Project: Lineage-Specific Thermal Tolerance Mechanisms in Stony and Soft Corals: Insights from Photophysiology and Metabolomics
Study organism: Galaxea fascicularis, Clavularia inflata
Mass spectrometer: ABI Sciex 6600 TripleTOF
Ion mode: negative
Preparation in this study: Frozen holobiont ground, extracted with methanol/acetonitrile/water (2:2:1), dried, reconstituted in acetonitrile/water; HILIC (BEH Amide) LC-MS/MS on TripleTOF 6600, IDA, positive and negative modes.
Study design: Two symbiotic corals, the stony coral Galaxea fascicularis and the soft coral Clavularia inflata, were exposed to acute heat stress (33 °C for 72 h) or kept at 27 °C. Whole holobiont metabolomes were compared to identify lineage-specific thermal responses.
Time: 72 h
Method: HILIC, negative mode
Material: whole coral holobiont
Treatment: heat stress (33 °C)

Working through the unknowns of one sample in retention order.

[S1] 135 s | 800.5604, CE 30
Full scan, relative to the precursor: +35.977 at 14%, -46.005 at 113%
	[750.548,100]
	[726.550,63]
	[726.528,41]
	[773.558,15]
	[774.554,10]
	[773.536,9]
	[277.213,7] <C16H30NaO2->
	[275.192,7]
	[800.555,7] <C45H80NNaO7P- (precursor)>
	[753.561,6]
	[725.526,6] <C43H75NaO5P->
	[740.519,3]
	[726.617,3]
Annotation: Best ion formula, uncertain: C45H80NNaO7P-. Class: Glycerophospholipids. This ion alone may not settle the call. (p = 0.87)

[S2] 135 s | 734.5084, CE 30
	[734.512,100] <C42H73NO7P- (precursor)>
	[301.215,14] <C20H29O2->
	[303.227,9]
	[450.289,3]
Annotation: Best ion formula, uncertain: C42H73NO7P-.

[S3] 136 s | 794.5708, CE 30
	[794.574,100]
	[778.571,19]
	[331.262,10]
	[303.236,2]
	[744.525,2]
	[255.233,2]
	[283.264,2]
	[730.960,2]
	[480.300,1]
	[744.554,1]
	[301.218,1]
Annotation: Best ion formula, uncertain: C45H81NO8P-.

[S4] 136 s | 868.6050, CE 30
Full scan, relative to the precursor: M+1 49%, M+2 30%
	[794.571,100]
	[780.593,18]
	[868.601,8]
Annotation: Best ion formula, uncertain: C48H87NO10P-. (p = 0.82)

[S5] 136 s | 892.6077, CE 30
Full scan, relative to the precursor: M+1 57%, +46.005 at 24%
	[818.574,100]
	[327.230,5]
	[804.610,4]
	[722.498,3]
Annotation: Probably PC 40:6, C48H84NO8P, as [M+CH3COO]-. This scan alone may not settle the call. (p = 0.84)

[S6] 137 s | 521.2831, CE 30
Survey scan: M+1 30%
	[293.247,100] <C19H33O2->
	[521.284,99] <C25H46O9P- (precursor)>
	[152.995,9] <C3H6O5P->
	[227.031,5] <C6H12O7P->
Annotation: Ion C25H46O9P-, likely [M-H]- of C25H47O9P; structure open. Class: Glycerophospholipids. (p = 0.99)

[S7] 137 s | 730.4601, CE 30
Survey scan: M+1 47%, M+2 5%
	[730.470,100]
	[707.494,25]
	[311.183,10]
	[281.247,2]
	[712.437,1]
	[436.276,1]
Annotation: Best ion formula, uncertain: C39H70ClNO7P-. This ion alone may not settle the call.

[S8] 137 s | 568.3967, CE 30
	[494.358,100] <C25H53NO6P->
	[494.402,6] <C26H57NO5P->
Annotation: Ion C28H59NO8P-, likely [M+CH3COO]- of C26H56NO6P; structure open. Class: Glycerophospholipids. This scan alone may not settle the call. (p = 0.76)

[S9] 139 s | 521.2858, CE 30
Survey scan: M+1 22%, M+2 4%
	[293.248,100] <C19H33O2->
	[521.288,68] <C25H46O9P- (precursor)>
	[152.994,9]
	[227.033,4]
Annotation: Tentatively the lipid LPG 19:2 (C25H47O9P, [M-H]-). This scan alone may not settle the call. (p = 0.61)

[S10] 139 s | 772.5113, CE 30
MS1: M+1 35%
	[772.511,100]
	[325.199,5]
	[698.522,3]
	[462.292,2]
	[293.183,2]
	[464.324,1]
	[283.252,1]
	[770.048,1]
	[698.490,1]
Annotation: Tentatively CCCCCCCCCCCCCCCCC=COCC(COP(=O)(O)OCCN)OC(=O)CC=CCC1C(O)CC(O)C1C=CC(O)CCCCC or a related isomer (C41H76NO10P, [M-H]-). Class: Glycerophospholipids. This scan alone may not settle the call. (p = 0.50).
Candidates for C41H76NO10P [M-H]-, with the chance of each: CCCCCCCCCCCCCCCCC=COCC(COP(=O)(O)OCCN)OC(=O)CC=CCC1C(O)CC(O)C1C=CC(O)CCCCC 0.32; CCCCCCCCCCCCCCCCC=COC(COC(=O)CC=CCC1C(O)CC(O)C1C=CC(O)CCCCC)COP(=O)(O)OCCN 0.22; none of these 0.46

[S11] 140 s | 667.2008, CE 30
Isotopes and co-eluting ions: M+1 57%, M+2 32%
	[531.165,100] <C30H27O9->
	[607.179,51] <C32H31O12->
	[563.184,5]
Annotation: Best ion formula, uncertain: C34H35O14-. (p = 0.57)

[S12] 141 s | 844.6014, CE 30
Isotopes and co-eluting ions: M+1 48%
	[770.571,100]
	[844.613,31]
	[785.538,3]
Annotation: Ion C46H87NO10P-, likely [M+CH3COO]- of C44H84NO8P; structure open. Class: Glycerophospholipids. This scan alone may not settle the call. (p = 0.82)

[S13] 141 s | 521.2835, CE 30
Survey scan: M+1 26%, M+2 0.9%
	[521.291,100] <C25H46O9P- (precursor)>
	[293.248,90] <C19H33O2->
	[227.033,7]
	[152.995,6] <C3H6O5P->
Annotation: Ion C25H46O9P-, likely [M-H]- of C25H47O9P; structure open. Class: Glycerophospholipids. (p = 0.99)

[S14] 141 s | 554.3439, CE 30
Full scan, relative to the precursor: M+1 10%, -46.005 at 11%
	[480.310,100] <C23H47NO7P->
	[255.236,38] <C16H31O2->
	[480.344,5] <C24H51NO6P->
	[527.276,4]
Annotation: Best ion formula, uncertain: C26H53NO9P-. (p = 0.51)

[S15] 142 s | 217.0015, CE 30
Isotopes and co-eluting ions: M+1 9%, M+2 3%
	[59.015,100] <C2H3O2->
	[137.027,11]
	[156.980,10] <C5H2ClN2O2->
Annotation: Best ion formula, uncertain: C7H6ClN2O4-. (p = 0.54)

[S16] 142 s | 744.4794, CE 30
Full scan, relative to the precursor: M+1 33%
	[744.477,100] <C39H71NO10P- (precursor)>
	[325.203,6] <C18H29O5->
	[281.249,3] <C18H33O2->
	[293.169,2]
	[297.172,2] <C16H25O5->
	[613.225,1]
	[436.274,1] <C24H38NO6->
	[255.227,1]
	[325.266,1]
Annotation: Best ion formula, uncertain: C39H71NO10P-. This scan alone may not settle the call. (p = 0.84).
Candidates for C39H72NO10P [M-H]-, with the chance of each: CCCCCCCCCCCCCCC=COC(COC(=O)CC=CCC1C(O)CC(O)C1C=CC(O)CCCCC)COP(=O)(O)OCCN 0.27; CCCCCCCCCCCCCCC=COCC(COP(=O)(O)OCCN)OC(=O)CC=CCC1C(O)CC(O)C1C=CC(O)CCCCC 0.06; none of these 0.67

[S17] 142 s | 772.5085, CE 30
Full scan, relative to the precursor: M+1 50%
	[772.509,100] <C41H75NO10P- (precursor)>
	[325.200,8] <C18H29O5->
	[698.492,2]
	[464.317,1] <C23H47NO6P->
	[616.201,1]
	[293.178,1]
	[744.465,1]
Annotation: Tentatively CCCCCCCCCCCCCCCCC=COCC(COP(=O)(O)OCCN)OC(=O)CC=CCC1C(O)CC(O)C1C=CC(O)CCCCC or a related isomer (C41H76NO10P, [M-H]-). Class: Glycerophospholipids. (p = 0.51).
Candidates for C41H76NO10P [M-H]-, with the chance of each: CCCCCCCCCCCCCCCCC=COCC(COP(=O)(O)OCCN)OC(=O)CC=CCC1C(O)CC(O)C1C=CC(O)CCCCC 0.39; CCCCCCCCCCCCCCCCC=COC(COC(=O)CC=CCC1C(O)CC(O)C1C=CC(O)CCCCC)COP(=O)(O)OCCN 0.27; none of these 0.34

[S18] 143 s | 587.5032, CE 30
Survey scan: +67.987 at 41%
	[283.263,100] <C18H35O2->
	[255.232,93] <C16H31O2->
	[331.266,47] <C22H35O2->
	[542.318,44]
	[587.505,38] <C38H67O4- (precursor)>
	[349.285,25]
	[303.226,24]
	[560.340,24]
	[321.242,24] <C20H33O3->
	[506.331,20]
	[331.246,10]
	[204.032,9]
	[303.241,9]
	[506.307,6]
	[153.014,5]
Annotation: Best ion formula, uncertain: C38H67O4-.

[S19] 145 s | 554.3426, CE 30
	[480.306,100] <C23H47NO7P->
	[255.231,44] <C16H31O2->
Annotation: Tentatively the lipid LPC 16:0 (C24H50NO7P, [M+CH3COO]-). This scan alone may not settle the call. (p = 0.69)
